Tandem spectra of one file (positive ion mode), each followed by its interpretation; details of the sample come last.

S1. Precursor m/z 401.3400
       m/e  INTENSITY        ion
    95.086         28   C7H11+
    98.984         25
   109.101         44   C8H13+
   119.049        194   C8H7O+
   121.101         25   C9H13+
   123.080         21  C8H11O+
   123.117         22   C9H15+
   143.010         40
   145.014         18
   149.060         36  C9H9O2+
   163.148         21  C12H19+
   165.054         35
   199.073        152
   200.076        112
   201.077        107
   247.239         21
   271.205         21 C19H27O+ loss of C8H18O
   275.199         19 C18H27O2+ loss of C9H18
   299.163         18
   301.165         36
   311.293         32 C20H39O2+ loss of C7H6
   312.295         19
   343.223         34
   345.125         20
   365.318         65 C27H41+ loss of 2 H2O
   383.221         22
   383.330        162 C27H43O+ loss of H2O
   401.342       1000 C27H45O2+ precursor
Assignment: Likely formula C27H44O2 ([M+H]+, ion C27H45O2+). Retention 14.8 min.
Ranked candidates: alfacalcidol, C=C1C(=CC=C2CCCC3(C)C2CCC3C(C)CCCC(C)C)CC(O)CC1O as [M+H]+, p=0.34; 7alpha,25-dihydroxycholesterol, CC(CCCC(C)(C)O)C1CCC2C3C(O)C=C4CC(O)CCC4(C)C3CCC12C as [M+H-H2O]+, p=0.06; cholesta-5,7-dien-3beta,25-diol, CC(CCCC(C)(C)O)C1CCC2C3=CC=C4CC(O)CCC4(C)C3CCC21C as [M+H]+, p=0.05; Cholesta-5,7-diene-1,3-diol, CC(C)CCCC(C)C1CCC2C3=CC=C4CC(O)CC(O)C4(C)C3CCC21C as [M+H]+, p=0.05; C=C1C(O)CC(=CC=C2CCCC3(C)C2CCC3C(C)CCCC(C)C)CC1O as [M+H]+, p=0.03; none of these, p=0.47

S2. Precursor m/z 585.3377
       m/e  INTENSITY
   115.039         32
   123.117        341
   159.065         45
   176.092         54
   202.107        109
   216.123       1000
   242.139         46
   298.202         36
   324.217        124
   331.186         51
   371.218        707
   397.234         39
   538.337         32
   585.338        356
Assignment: Fragments with one fitting formula: 123.117 C9H15+. Formula candidates: C29H49N2O10+ (score 0.08, explains 100%). Retention 15.0 min.

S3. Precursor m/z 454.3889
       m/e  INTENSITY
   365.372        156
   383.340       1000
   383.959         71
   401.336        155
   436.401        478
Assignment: Tentative composition C27H52NO4+. A better scan would help confirm this. Retention 15.1 min.

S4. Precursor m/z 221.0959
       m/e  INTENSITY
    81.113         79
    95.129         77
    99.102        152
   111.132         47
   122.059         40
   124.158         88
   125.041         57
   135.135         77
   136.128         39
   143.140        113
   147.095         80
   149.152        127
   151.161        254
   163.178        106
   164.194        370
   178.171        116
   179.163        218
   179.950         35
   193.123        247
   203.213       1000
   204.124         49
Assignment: The ion is C16H13O+. A better scan would help confirm this. Much of the strong signal is not assigned to this ion. Retention 15.1 min.

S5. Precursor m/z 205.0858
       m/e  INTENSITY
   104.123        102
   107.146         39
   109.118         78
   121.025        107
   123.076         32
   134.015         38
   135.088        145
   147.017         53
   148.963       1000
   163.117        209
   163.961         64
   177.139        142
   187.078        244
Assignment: Tentative composition C12H13O3+. A better scan would help confirm this. Much of the strong signal is not assigned to this ion. Retention 15.2 min.

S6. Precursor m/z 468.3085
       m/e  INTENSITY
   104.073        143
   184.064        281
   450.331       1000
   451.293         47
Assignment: The ion is C22H47NO7P+. A better scan would help confirm this. Much of the strong signal is not assigned to this ion. Retention 15.3 min.

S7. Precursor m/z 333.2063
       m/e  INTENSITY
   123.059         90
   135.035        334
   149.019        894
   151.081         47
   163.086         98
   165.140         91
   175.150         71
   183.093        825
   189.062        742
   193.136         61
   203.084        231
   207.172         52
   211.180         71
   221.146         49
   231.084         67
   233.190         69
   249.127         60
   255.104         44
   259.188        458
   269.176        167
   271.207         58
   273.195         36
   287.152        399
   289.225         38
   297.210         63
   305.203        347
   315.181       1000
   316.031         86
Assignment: The ion is C20H29O4+. A better scan would help confirm this. Much of the strong signal is not assigned to this ion. Retention 15.5 min.

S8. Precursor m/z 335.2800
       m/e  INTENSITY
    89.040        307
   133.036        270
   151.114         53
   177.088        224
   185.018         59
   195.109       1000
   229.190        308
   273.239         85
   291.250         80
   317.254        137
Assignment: The ion is C18H39O5+. A better scan would help confirm this. Much of the strong signal is not assigned to this ion. Retention 15.5 min.

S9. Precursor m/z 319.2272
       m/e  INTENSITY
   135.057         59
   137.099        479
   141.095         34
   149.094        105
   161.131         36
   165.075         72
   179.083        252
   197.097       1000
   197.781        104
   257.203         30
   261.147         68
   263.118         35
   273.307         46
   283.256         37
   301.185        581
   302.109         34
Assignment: The ion is C20H31O3+. A better scan would help confirm this. Much of the strong signal is not assigned to this ion. Retention 15.7 min.

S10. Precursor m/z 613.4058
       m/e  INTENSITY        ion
   166.094         62
   198.117        122 C13H14N2+•
   216.054        175 C11H8N2O3+•
   298.130        837
   316.198         58
   355.203         33
   356.107         48
   357.018         59
   358.042         47
   399.276        569 C22H39O6+
   406.313         47
   416.220        282
   481.391       1000 C29H53O5+ loss of C3H4N2O4
   486.529         45
   501.437         88
   538.389        224 C31H54O7+•
   595.370         45
   596.397         34
Assignment: Likely formula C32H56N2O9 ([M+H]+, ion C32H57N2O9+). A better scan would help confirm this. Retention 15.7 min.

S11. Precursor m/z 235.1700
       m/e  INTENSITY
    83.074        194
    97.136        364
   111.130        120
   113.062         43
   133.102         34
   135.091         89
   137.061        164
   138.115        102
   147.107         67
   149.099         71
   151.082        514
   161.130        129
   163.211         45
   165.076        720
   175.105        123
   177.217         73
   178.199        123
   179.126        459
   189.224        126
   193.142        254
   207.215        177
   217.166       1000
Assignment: The ion is C15H23O2+. A better scan would help confirm this. Much of the strong signal is not assigned to this ion. Retention 15.8 min.

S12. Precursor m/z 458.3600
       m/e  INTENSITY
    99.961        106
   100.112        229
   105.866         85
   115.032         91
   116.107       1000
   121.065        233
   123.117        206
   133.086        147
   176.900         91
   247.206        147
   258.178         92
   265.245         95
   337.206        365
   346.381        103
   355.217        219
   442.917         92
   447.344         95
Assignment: Fragments with one fitting formula: 123.117 C9H15+, 100.112 C6H14N+. Retention 15.8 min.

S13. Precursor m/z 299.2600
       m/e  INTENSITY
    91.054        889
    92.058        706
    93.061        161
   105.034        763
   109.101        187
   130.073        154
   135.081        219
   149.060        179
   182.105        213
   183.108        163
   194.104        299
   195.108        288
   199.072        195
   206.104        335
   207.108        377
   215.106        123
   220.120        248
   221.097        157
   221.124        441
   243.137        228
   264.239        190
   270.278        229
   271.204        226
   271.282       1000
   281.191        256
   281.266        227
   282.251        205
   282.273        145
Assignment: Fragments with one fitting formula: 109.101 C8H13+, 91.054 C7H7+. Retention 15.9 min.

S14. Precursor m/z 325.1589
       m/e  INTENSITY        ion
    91.054       1000    C7H7+
    95.086         98   C7H11+
   105.033        392   C7H5O+
   105.070        383    C8H9+
   109.101        144   C8H13+
   117.070         79    C9H9+
   123.117        156
   137.132         75
   149.060        111
   149.132         70
   193.101        137 C15H13+ loss of C9H8O
   203.106        110
   205.101        613 C16H13+ loss of C8H8O
   208.172         67
   215.085        100 C17H11+ loss of C7H10O
   219.116        153 C17H15+ loss of C7H6O
   221.095        129 C16H13O+ loss of C8H8
   229.101        562 C18H13+ loss of C6H8O
   233.096        221 C17H13O+ loss of C7H8
   234.103        223 C17H14O+•
   247.111        353 C18H15O+ loss of C6H6
   263.733        823
   264.234        381
   264.737         81
   269.131         90 C21H17+ loss of C3H4O
   307.148        481 C24H19+ loss of H2O
   307.262        406
   325.159        510 C24H21O+ precursor
Assignment: Tentative composition C24H21O+. Retention 15.9 min.

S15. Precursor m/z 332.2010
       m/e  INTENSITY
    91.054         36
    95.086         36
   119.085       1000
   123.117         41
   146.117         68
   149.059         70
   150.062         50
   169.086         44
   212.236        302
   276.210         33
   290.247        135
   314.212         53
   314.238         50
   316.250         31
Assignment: Fragments with one fitting formula: 119.085 C9H11+. Formula candidates: C15H30N3O3S+ (score 0.10, explains 63%). Retention 16.0 min.

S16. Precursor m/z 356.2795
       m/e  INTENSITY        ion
    91.054         18    C7H7+
    95.085         42   C7H11+
    97.101         33   C7H13+
    98.104         17
   103.075        100 C5H11O2+
   104.079         57
   105.033         26   C7H5O+
   109.101         51   C8H13+
   119.048         24
   121.065        158   C8H9O+
   123.117         45   C9H15+
   133.086         68
   137.132         24  C10H17+
   139.075         19 C8H11O2+
   147.079         19
   165.091        212 C10H13O2+ loss of C10H25NO2
   198.927         17
   215.022         19
   227.127        445 C12H19O4+ loss of C8H19N
   264.240         32
   285.007         26
   286.008         57
   300.260         31
   320.204        167
   325.267         17
   338.216         68
   338.305         74
   356.278       1000 C20H38NO4+ precursor
Assignment: Tentative composition C20H38NO4+. Retention 16.0 min.

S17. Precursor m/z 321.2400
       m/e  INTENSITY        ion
    95.086         37   C7H11+
   105.070         22    C8H9+
   107.086         23   C8H11+
   109.101         72   C8H13+
   111.081         19  C7H11O+
   111.117         20   C8H15+
   119.085         36   C9H11+
   121.101         53   C9H13+
   123.080         25 C8H11O+ loss of C10H23NaO2
   123.117         76 C9H15+ loss of C9H19NaO3
   135.117         30 C10H15+ loss of C8H19NaO3
   137.096        127 C9H13O+ loss of C9H21NaO2
   137.132         30 C10H17+ loss of C8H17NaO3
   139.112         55 C9H15O+ loss of C9H19NaO2
   149.060         29
   149.132         42 C11H17+ loss of C7H17NaO3
   151.112         41 C10H15O+ loss of C8H19NaO2
   151.148         29 C11H19+ loss of C7H15NaO3
   163.148         32 C12H19+ loss of C6H15NaO3
   177.127         27
   179.143         47 C12H19O+ loss of C6H15NaO2
   193.158         33 C13H21O+ loss of C5H13NaO2
   219.174         21 C15H23O+ loss of C3H11NaO2
   233.117         47
   235.205         40 C16H27O+ loss of C2H7NaO2
   261.221         30
   303.268         53
   321.240       1000 C18H34NaO3+ precursor
Assignment: Tentative composition C18H34NaO3+. This spectrum alone may not be enough to confirm it. Retention 16.1 min.

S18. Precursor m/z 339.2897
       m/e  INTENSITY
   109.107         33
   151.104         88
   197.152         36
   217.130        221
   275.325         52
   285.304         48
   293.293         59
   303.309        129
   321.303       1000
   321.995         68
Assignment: The ion is C21H39O3+. A better scan would help confirm this. Much of the strong signal is not assigned to this ion. Retention 16.1 min.

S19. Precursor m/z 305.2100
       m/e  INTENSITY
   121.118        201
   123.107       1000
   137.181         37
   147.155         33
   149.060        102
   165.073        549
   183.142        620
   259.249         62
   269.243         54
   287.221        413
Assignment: The ion is C19H29O3+. A better scan would help confirm this. Much of the strong signal is not assigned to this ion. Retention 16.2 min.

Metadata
Source: Homo sapiens
MS platform: LTQ Orbitrap Velos
Study design: Primary human airway epithelial cells were infected with icMERS-CoV or mock-infected and collected over a time course (0 to 48 h) for lipidomics. The design allows comparison of infected versus mock cells at matched time points.
Preparation in this study: MPLEx chloroform/methanol extraction; lipid (organic) phase analysed by LC-MS/MS on LTQ Orbitrap Velos, positive mode, HSS T3 column.
Time: 36 h
Treatment: mock infection
Method: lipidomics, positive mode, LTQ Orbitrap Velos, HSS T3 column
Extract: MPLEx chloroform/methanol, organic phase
Material: primary human airway epithelial cells
Project: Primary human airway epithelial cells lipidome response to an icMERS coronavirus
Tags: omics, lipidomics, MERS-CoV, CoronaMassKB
